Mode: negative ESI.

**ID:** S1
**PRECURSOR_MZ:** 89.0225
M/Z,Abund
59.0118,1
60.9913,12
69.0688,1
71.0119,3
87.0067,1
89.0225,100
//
Mass differences fit H2O to 71.0119, C2H4 to 60.9913. RT = 2.7 min Energy setting: 30.

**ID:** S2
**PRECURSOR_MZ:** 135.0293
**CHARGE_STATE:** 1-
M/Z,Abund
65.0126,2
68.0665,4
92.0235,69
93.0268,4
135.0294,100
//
Tentative composition C4H7O5-. Another ion of the same compound would help confirm this. RT = 2.9 min Energy setting: 30.

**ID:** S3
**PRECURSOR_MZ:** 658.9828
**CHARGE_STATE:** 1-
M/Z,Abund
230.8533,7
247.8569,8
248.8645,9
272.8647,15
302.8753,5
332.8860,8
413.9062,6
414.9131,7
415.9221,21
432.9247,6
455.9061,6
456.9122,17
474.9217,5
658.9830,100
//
Likely inorganic or metal-containing ion. Confidence 0.80. RT = 2.7 min Energy setting: 30.

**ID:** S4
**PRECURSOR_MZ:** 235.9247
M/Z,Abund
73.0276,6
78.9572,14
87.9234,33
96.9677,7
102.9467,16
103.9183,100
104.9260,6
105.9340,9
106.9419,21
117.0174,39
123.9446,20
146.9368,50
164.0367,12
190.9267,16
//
Likely inorganic or metal-containing ion. Confidence 0.80. RT = 2.8 min Energy setting: 30.

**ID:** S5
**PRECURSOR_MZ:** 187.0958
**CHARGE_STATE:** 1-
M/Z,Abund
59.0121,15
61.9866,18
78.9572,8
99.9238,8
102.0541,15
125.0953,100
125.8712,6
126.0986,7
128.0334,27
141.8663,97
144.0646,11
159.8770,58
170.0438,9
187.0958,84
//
Tentative composition C9H15O4-. Some main peaks are unassigned, so the spectrum may be mixed. The spectrum may be mixed. RT = 2.9 min Energy setting: 30.

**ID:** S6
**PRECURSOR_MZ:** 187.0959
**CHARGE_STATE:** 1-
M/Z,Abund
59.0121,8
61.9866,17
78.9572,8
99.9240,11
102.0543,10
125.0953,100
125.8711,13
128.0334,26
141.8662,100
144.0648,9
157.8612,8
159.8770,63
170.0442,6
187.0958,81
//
Tentative composition C9H15O4-. Some main peaks are unassigned, so the spectrum may be mixed. RT = 2.8 min Energy setting: 30.

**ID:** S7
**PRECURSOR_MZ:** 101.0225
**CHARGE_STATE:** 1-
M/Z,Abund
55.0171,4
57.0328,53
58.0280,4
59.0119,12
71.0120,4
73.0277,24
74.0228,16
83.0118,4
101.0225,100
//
Mass differences fit CO to 73.0277, C2H2O to 59.0119, CO2 to 57.0328. RT = 2.8 min Energy setting: 30.

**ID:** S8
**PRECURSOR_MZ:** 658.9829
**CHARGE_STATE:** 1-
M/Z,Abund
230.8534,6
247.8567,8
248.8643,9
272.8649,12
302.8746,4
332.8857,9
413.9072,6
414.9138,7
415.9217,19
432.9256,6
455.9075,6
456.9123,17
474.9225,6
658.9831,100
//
Likely inorganic or metal-containing ion. Confidence 0.80. RT = 2.9 min Energy setting: 30.

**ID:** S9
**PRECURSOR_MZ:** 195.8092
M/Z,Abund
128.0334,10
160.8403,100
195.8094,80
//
Likely inorganic or metal-containing ion. Confidence 0.80. RT = 2.7 min Energy setting: 30.

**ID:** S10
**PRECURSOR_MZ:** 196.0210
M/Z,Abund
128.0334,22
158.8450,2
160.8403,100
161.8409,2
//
Likely inorganic or metal-containing ion. Confidence 0.80. The spectrum may be mixed. RT = 2.7 min Energy setting: 30.

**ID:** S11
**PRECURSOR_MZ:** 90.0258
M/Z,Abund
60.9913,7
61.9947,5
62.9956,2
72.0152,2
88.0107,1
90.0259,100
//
Mass differences fit H2O to 72.0152, C2H4 to 61.9947. RT = 2.9 min Energy setting: 30.

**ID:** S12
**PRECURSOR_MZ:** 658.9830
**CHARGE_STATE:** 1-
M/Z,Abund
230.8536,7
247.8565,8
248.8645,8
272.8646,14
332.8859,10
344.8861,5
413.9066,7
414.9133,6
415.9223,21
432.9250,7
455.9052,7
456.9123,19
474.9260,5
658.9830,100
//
Likely inorganic or metal-containing ion. Confidence 0.80. RT = 2.8 min Energy setting: 30.

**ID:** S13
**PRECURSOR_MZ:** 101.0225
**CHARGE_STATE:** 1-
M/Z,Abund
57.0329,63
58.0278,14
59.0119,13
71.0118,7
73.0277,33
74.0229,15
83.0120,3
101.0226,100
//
Mass differences fit CO to 73.0277, CH2O to 71.0118, C2H2O to 59.0119, CO2 to 57.0329. RT = 2.9 min Energy setting: 30.

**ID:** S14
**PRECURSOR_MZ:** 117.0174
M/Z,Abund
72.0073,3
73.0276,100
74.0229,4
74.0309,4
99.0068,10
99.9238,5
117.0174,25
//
Mass differences fit H2O to 99.0068, CO2 to 73.0276. RT = 2.8 min Energy setting: 30.

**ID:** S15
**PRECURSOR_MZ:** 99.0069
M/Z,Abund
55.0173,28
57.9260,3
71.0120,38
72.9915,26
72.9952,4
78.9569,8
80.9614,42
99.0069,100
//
Mass differences fit CO to 71.0120, CO2 to 55.0173. RT = 2.9 min Energy setting: 30.

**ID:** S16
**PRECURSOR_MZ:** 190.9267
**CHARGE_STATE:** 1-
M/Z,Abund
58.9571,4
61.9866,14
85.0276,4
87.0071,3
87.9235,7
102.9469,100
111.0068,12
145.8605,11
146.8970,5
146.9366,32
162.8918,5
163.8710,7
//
Likely inorganic or metal-containing ion. Confidence 0.80. RT = 2.9 min Energy setting: 30.

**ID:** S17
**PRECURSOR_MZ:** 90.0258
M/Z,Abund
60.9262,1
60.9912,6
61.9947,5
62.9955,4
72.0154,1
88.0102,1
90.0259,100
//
Mass differences fit H2O to 72.0154, C2H4 to 61.9947. RT = 2.7 min Energy setting: 30.

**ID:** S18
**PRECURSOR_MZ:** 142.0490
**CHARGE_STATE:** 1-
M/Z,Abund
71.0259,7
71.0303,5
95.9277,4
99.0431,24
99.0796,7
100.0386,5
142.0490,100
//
Mass differences fit C2H2O to 100.0386, HNCO to 99.0431. RT = 2.8 min Energy setting: 30.

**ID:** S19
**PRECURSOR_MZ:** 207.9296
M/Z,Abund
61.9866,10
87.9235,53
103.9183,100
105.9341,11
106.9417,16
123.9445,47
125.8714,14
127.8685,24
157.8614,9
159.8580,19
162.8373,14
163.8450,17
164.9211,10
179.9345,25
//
Likely inorganic or metal-containing ion. Confidence 0.80. RT = 2.9 min Energy setting: 30.

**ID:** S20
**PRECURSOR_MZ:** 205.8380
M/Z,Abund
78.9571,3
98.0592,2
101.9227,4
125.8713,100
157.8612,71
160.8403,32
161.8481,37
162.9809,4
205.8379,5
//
Likely inorganic or metal-containing ion. Confidence 0.80. RT = 2.7 min Energy setting: 30.

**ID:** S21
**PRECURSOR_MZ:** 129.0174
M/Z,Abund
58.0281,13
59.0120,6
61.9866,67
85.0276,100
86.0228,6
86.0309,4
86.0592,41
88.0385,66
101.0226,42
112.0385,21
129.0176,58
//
Mass differences fit CO to 101.0226, CO2 to 85.0276. The spectrum may be mixed. RT = 2.8 min Energy setting: 30.

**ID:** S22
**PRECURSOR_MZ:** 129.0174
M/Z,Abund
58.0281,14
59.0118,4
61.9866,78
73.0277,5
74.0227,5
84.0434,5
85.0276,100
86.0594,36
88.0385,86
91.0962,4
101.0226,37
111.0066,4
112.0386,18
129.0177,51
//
Mass differences fit CO to 101.0226, CO2 to 85.0276. The spectrum may be mixed. RT = 2.9 min Energy setting: 30.

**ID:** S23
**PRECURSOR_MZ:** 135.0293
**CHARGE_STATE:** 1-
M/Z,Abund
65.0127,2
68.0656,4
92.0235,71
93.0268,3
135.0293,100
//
Tentative composition C4H7O5-. Another ion of the same compound would help confirm this. RT = 2.8 min Energy setting: 30.

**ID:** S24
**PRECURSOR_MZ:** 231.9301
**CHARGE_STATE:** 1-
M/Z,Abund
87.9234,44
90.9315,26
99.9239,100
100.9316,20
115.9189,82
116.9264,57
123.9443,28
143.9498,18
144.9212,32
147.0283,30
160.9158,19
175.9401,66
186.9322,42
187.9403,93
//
Likely inorganic or metal-containing ion. Confidence 0.80. RT = 2.9 min Energy setting: 30.

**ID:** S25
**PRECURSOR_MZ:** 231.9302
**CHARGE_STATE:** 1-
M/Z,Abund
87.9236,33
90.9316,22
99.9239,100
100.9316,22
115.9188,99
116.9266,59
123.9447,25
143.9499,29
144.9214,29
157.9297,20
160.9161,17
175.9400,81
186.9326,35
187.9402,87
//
Likely inorganic or metal-containing ion. Confidence 0.80. RT = 2.8 min Energy setting: 30.

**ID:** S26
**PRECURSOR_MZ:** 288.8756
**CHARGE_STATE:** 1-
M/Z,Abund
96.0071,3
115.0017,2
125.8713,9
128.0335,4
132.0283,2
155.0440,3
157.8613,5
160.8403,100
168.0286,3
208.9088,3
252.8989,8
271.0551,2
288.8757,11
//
Likely inorganic or metal-containing ion. Confidence 0.80. RT = 2.7 min Energy setting: 30.

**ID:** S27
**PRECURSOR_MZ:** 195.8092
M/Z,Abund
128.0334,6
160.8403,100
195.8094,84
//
Likely inorganic or metal-containing ion. Confidence 0.80. RT = 2.8 min Energy setting: 30.

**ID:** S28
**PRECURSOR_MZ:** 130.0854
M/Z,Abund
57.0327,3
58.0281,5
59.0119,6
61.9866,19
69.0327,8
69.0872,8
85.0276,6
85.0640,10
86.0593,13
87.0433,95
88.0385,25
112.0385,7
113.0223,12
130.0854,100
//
No annotation. The spectrum may be mixed. RT = 2.8 min Energy setting: 30.

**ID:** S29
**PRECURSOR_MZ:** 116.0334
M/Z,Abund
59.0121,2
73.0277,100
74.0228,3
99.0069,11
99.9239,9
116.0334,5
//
Mass differences fit NH3 to 99.0069, HNCO to 73.0277. RT = 2.8 min Energy setting: 30.

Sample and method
Species: Homo sapiens
Run details: genotype: wild type (negative control shRNA); material: colorectal cancer cells; treatment: nicotinamide 10 mM for 6 h, then pyruvate deprivation; strain: RKO; method: negative mode, HSS T3 reversed phase; time: 72 h pyruvate deprivation
Project: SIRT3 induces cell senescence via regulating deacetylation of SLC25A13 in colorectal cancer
